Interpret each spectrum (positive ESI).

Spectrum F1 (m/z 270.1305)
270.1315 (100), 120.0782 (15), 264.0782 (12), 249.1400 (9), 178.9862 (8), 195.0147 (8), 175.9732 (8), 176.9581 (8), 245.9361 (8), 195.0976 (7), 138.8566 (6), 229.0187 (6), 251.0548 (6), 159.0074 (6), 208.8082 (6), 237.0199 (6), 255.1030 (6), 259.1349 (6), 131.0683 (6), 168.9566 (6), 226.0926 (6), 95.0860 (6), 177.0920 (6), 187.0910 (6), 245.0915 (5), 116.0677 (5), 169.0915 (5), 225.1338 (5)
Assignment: Tentative composition C11H21NNaO5+. Another ion of the same compound would help confirm this. RT = 2.6 min

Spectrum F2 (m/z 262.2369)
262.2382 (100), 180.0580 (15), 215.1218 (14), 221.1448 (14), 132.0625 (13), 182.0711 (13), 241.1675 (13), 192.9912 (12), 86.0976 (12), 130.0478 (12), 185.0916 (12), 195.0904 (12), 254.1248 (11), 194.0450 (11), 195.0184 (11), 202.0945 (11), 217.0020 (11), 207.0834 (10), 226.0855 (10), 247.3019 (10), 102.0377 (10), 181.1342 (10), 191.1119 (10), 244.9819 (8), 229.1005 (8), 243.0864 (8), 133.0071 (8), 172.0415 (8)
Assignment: Tentative composition C14H32NO3+. This scan alone may not settle the call. Much of the strong signal is not assigned to this ion. RT = 2.6 min

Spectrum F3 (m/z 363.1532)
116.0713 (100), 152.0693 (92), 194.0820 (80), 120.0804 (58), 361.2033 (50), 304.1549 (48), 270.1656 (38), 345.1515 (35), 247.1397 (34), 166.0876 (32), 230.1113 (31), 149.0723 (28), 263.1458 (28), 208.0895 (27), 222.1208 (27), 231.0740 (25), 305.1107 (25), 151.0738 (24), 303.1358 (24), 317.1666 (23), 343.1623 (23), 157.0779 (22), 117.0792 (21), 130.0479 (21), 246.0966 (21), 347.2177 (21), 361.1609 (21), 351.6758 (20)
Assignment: Low-mass fragments fit 120.0804 C8H10N+, 116.0713 C5H10NO2+. No confident formula. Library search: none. RT = 2.8 min

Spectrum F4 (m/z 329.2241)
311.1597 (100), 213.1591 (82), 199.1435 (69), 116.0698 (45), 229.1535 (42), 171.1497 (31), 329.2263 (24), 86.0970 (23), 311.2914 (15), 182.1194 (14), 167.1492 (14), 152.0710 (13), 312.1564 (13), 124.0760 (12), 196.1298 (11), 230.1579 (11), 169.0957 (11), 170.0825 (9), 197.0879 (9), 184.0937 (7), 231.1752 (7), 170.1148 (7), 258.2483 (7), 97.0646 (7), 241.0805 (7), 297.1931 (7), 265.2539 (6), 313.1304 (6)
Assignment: Low-mass fragments fit 171.1497 C9H19N2O+, 152.0710 C8H10NO2+, 124.0760 C7H10NO+, 116.0698 C5H10NO2+, 86.0970 C5H12N+. No confident formula. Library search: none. RT = 2.5 min

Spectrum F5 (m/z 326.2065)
229.1544 (100, C11H21N2O3+ loss of C5H7NO), 326.2070 (100, C16H28N3O4+ (precursor)), 311.2891 (24), 116.0716 (22), 196.0816 (17), 303.6749 (14), 100.0751 (14, C5H10NO+), 126.0547 (14, C6H8NO2+), 111.0815 (14), 311.2007 (14), 182.1182 (13, C10H16NO2+), 263.2413 (13), 197.0652 (12), 262.1834 (11), 200.0267 (10), 202.0390 (10), 317.1281 (10), 275.1354 (10), 315.1293 (10), 120.0802 (9, C8H10N+), 136.0917 (9), 265.2543 (9), 129.1028 (9, C6H13N2O+), 255.1464 (9), 151.0731 (9), 89.0518 (8), 218.0484 (8), 138.0732 (8)
Assignment: Tentative composition C16H28N3O4+. Confidence 0.66. RT = 2.5 min.
Possible structures for C16H27N3O4 [M+H]+ (probability): 0.20 CC(C)C(NC(=O)C1CCN(C(=O)C2CCCN2)CC1)C(=O)O; 0.05 Pro-Pro-Leu, CC(C)CC(NC(=O)C1CCCN1C(=O)C1CCCN1)C(=O)O; 0.04 Pro-Pro-Ile, CCC(C)C(NC(=O)C1CCCN1C(=O)C1CCCN1)C(=O)O; 0.04 Pro-Ile-Pro, CCC(C)C(NC(=O)C1CCCN1)C(=O)N1CCCC1C(=O)O; 0.67 other

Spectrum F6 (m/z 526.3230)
526.3236 (100, C25H44N5O7+ (precursor)), 217.1173 (40, C9H17N2O4+), 197.1257 (28, C8H15N5O+•), 393.2471 (27, C20H33N4O4+), 294.1828 (26, C17H26O4+•), 169.1280 (19), 337.0714 (17), 408.2548 (16), 211.1424 (15), 157.1353 (14), 382.2021 (14, C23H28NO4+), 451.2546 (14, C22H35N4O6+ loss of C3H9NO), 129.0683 (13), 170.0597 (13, C11H8NO+), 187.0781 (13), 217.0698 (13, C9H13O6+), 293.2388 (13), 421.8700 (13), 425.0677 (13), 102.0583 (12), 213.1184 (12, C5H17N4O5+), 219.1041 (12, C16H13N+•), 248.0384 (12, C6H8N4O7+•), 286.1281 (12), 310.1986 (12), 332.1741 (12, C18H24N2O4+•), 159.1086 (12), 212.1477 (12)
Assignment: C25H44N5O7+; most likely C25H43N5O7 as [M+H]+. No structure assigned. This scan alone may not settle the call. Confidence 0.72. RT = 3.0 min

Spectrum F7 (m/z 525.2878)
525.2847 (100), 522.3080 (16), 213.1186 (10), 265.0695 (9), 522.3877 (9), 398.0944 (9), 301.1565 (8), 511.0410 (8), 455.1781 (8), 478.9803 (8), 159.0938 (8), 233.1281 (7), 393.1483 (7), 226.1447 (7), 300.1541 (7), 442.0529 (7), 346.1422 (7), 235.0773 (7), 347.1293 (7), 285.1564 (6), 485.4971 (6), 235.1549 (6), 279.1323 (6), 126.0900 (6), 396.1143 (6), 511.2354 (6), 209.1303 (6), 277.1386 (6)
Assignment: Tentative composition C22H46NaO12+. Another ion of the same compound would help confirm this. RT = 2.8 min

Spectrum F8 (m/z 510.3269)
213.1212 (100, C8H15N5O2+•), 510.3291 (27, C25H44N5O6+ (precursor)), 312.1899 (11, C15H26N3O4+), 171.1503 (10), 199.1400 (10), 116.0723 (9), 214.1320 (8, C13H16N3+), 508.3127 (6), 252.1932 (6), 508.2757 (5), 485.2086 (5), 187.1040 (4), 506.9795 (4), 197.1168 (4, C11H17O3+), 366.2021 (4, C18H28N3O5+), 192.0344 (4), 265.1306 (4), 298.2148 (4), 454.2624 (4), 215.1392 (4), 409.9893 (4), 235.0396 (4), 311.6946 (3), 86.0961 (3), 490.1598 (3), 151.1062 (3), 367.2246 (3), 375.0284 (3)
Assignment: Tentative composition C25H44N5O6+. Confidence 0.66. RT = 2.8 min.
Possible structures for C25H43N5O6 [M+H]+ (probability): 0.15 CC(C)CC(N)C(=O)NC(C)C(=O)NC(CC(C)C)C(=O)N1CCCC1C(=O)N1CCCC1C(=O)O; 0.08 CCC(C)C(NC(=O)C(C)N)C(=O)NC(CC(C)C)C(=O)N1CCCC1C(=O)N1CCCC1C(=O)O; 0.05 CC(C)CC(N)C(=O)NC(CC(C)C)C(=O)NC(C)C(=O)N1CCCC1C(=O)N1CCCC1C(=O)O (in silico); 0.04 CC(C)C(N)C(=O)NC(C(=O)NC(C(=O)N1CCCC1C(=O)N1CCCC1C(=O)O)C(C)C)C(C)C; 0.68 other

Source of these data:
Sample origin: Mus musculus
Instrument: maXis
Study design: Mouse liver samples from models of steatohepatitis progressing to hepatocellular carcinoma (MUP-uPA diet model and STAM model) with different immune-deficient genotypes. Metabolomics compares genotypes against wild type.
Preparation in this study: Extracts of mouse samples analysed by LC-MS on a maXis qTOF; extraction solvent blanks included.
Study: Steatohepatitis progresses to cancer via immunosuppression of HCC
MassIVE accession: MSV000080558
